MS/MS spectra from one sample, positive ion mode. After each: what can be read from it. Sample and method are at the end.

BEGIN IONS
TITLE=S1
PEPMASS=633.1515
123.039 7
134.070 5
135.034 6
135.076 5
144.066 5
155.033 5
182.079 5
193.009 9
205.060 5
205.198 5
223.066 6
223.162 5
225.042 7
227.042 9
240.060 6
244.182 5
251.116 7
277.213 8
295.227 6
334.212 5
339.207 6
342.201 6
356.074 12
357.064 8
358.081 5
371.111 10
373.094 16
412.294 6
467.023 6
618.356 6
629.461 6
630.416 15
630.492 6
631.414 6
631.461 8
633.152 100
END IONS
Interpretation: Best ion formula, uncertain: C33H31Cl2N4O3S+. A better scan would help confirm this. tR 478 s.

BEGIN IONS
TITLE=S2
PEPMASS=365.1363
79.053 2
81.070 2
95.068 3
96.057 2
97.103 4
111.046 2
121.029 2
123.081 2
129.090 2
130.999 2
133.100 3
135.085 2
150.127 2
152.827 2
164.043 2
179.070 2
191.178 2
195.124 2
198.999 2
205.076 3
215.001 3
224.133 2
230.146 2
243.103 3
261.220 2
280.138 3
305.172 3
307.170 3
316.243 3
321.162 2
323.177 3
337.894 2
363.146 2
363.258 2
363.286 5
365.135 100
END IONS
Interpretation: Best ion formula, uncertain: C20H22NaO5+. A better scan would help confirm this. tR 474 s.

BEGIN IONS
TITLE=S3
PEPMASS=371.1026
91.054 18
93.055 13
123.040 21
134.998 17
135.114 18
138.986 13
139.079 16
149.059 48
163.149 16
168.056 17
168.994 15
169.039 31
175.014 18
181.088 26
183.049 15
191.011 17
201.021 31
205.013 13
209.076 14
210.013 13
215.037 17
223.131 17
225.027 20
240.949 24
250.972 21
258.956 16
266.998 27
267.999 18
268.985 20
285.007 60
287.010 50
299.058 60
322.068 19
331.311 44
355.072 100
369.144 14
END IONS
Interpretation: Fragments with one fitting formula: 168.056 C10H6N3+, 93.055 C3H9O3+. Formula: undetermined. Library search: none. tR 478 s.

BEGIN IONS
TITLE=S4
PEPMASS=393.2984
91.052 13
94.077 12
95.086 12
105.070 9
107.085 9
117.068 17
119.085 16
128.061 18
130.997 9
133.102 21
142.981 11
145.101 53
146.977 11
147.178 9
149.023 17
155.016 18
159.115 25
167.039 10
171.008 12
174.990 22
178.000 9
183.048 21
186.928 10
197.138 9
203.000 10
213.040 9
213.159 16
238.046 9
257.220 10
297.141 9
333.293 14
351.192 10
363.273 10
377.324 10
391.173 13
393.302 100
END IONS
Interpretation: Fragments with one fitting formula: 145.101 C11H13+, 107.085 C8H11+, 105.070 C8H9+, 95.086 C7H11+. Formula: undetermined. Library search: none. tR 488 s.

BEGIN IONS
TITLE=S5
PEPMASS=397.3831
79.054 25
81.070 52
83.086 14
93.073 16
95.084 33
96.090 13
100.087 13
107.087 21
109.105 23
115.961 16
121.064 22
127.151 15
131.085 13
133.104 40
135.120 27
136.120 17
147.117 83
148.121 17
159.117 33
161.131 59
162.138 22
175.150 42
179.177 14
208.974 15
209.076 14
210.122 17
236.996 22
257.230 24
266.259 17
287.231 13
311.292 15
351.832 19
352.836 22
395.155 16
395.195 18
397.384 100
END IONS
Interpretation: Best ion formula, uncertain: C29H49+. Much of the strong signal is not assigned to this ion. tR 481 s.

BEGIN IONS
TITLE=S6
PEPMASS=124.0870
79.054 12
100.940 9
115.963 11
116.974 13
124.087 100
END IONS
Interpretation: Best ion formula, uncertain: C6H10N3+. tR 473 s.

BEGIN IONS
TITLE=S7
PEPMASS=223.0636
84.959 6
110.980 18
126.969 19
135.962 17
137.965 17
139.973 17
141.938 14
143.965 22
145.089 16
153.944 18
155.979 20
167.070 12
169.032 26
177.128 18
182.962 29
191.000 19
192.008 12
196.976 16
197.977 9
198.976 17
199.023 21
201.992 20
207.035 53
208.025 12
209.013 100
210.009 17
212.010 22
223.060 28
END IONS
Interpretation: Neutral losses: 3 H2O to 169.032. Formula: undetermined. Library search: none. tR 476 s.

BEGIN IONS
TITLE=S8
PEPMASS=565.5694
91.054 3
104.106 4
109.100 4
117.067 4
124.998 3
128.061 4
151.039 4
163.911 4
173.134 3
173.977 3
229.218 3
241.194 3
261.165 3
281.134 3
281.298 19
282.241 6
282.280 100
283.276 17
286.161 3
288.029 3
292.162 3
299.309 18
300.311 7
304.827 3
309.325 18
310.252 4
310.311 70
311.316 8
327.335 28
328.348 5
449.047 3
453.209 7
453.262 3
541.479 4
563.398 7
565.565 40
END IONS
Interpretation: The ion is C36H73N2O2+. A better scan would help confirm this. tR 481 s.

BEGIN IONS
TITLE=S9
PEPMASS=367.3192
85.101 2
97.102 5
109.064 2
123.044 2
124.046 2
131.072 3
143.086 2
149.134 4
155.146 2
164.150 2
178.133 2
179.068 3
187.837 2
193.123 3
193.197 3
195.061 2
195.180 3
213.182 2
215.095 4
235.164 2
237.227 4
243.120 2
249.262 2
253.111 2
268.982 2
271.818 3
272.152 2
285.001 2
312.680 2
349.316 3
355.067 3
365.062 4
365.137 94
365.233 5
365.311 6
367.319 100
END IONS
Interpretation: Best ion formula, uncertain: C21H44NaO3+. Another ion of the same compound would help confirm this. tR 475 s.

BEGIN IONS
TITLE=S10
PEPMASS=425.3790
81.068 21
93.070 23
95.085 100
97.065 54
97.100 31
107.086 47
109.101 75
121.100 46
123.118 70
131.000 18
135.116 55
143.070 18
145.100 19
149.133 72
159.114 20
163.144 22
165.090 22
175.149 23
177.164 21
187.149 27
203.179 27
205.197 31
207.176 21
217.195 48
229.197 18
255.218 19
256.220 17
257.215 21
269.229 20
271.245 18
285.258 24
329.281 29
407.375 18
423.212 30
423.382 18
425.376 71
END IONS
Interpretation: The ion is C30H49O+. tR 478 s.

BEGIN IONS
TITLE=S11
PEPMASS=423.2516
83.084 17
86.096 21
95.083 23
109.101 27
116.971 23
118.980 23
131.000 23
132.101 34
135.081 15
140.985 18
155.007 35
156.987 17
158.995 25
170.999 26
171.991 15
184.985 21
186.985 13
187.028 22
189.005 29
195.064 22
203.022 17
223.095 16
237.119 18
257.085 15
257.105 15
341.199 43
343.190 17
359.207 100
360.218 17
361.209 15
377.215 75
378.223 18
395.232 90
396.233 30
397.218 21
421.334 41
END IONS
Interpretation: Fragments with one fitting formula: 109.101 C8H13+, 86.096 C5H12N+. Formula: undetermined. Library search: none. tR 474 s.

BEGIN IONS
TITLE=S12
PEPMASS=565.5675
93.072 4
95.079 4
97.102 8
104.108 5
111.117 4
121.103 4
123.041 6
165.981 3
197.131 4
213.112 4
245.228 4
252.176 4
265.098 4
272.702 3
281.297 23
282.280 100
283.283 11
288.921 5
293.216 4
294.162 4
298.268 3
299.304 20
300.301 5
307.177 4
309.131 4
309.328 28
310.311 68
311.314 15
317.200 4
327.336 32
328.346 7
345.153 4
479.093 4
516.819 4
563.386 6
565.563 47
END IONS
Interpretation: The ion is C36H73N2O2+. A better scan would help confirm this. tR 486 s.

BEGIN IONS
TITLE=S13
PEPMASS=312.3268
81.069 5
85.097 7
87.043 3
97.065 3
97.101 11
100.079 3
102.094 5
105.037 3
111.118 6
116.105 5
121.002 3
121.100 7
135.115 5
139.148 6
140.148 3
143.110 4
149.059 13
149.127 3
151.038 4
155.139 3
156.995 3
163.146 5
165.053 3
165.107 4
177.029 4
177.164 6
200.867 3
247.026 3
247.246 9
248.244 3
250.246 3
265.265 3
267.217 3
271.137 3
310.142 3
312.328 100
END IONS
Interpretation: Best ion formula, uncertain: C20H42NO+. A better scan would help confirm this. tR 488 s.

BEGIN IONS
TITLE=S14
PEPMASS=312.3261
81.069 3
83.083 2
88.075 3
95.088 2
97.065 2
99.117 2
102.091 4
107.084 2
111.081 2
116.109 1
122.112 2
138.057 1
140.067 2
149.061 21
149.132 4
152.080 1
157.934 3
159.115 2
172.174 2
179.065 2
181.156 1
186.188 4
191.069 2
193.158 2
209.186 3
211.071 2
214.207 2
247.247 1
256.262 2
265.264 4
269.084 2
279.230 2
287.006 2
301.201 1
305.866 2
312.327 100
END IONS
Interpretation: Best ion formula, uncertain: C20H42NO+. A better scan would help confirm this. tR 485 s.

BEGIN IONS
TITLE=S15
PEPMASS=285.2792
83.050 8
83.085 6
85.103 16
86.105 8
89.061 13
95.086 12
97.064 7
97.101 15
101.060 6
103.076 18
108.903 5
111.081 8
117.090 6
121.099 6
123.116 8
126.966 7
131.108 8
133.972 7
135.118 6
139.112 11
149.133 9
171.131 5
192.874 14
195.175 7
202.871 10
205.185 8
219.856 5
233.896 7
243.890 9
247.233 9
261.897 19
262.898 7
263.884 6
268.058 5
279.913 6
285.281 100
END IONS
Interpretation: Fragments with one fitting formula: 103.076 C5H11O2+, 101.060 C5H9O2+, 97.101 C7H13+. Formula: undetermined. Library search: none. tR 475 s.

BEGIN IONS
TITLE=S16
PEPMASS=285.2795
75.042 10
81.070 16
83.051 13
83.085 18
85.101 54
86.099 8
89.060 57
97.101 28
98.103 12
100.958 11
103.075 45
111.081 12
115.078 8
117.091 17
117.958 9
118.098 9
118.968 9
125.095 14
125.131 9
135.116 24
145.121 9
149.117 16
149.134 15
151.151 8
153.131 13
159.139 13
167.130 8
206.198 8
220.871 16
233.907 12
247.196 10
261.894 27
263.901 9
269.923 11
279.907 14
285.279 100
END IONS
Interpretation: Best ion formula, uncertain: C18H37O2+. tR 474 s.

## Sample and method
Sample origin: Homo sapiens
Acquired on: maXis
Preparation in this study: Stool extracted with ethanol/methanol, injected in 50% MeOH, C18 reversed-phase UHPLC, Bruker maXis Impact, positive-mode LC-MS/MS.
This injection: material: stool; recent antibiotic use: <1 week; extract: ethanol extraction
Dataset: CMI - UVA Fecal Metabolomics 10.11.2018
Keywords: CMI, GNPS, Fecal, Metabolomics
